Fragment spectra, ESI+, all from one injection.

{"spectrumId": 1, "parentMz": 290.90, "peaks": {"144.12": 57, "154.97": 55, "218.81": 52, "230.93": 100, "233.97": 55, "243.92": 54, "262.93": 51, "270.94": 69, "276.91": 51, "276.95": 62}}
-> Likely inorganic or metal-containing ion. Observed at 1.2 min.

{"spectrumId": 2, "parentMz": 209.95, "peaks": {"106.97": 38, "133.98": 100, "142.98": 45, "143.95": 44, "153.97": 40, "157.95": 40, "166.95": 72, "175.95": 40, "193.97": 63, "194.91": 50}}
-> Likely inorganic or metal-containing ion. Observed at 1.1 min.

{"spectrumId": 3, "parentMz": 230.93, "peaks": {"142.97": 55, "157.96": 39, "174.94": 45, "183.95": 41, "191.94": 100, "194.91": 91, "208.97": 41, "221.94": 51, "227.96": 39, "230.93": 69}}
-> Likely inorganic or metal-containing ion. Observed at 1.2 min.

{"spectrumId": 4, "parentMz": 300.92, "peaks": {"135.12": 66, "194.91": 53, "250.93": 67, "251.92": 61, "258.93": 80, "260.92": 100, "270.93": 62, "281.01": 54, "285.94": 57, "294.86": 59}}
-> Likely inorganic or metal-containing ion. Observed at 1.2 min.

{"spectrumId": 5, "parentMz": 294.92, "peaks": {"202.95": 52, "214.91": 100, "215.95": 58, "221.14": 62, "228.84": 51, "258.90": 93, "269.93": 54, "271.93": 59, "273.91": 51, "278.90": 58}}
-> Likely inorganic or metal-containing ion. Observed at 1.1 min.

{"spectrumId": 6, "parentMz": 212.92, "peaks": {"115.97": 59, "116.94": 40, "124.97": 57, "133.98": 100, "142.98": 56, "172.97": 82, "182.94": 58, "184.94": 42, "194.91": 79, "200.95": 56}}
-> Likely inorganic or metal-containing ion. Observed at 1.2 min.

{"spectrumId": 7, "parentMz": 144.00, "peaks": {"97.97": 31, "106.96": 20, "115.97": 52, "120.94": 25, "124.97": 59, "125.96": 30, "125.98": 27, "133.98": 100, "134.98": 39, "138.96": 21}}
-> Likely inorganic or metal-containing ion. Observed at 1.2 min.

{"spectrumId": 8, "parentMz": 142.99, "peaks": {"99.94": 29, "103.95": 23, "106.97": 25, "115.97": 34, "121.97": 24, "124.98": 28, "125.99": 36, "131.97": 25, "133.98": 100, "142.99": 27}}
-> Likely inorganic or metal-containing ion. Observed at 1.2 min.

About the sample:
Organism listed for the study: Montastraea annularis
Acquired on: maXis
Run details: method: maXis
Dataset: M annularis microbial community isolates
Tags: proteomics
MassIVE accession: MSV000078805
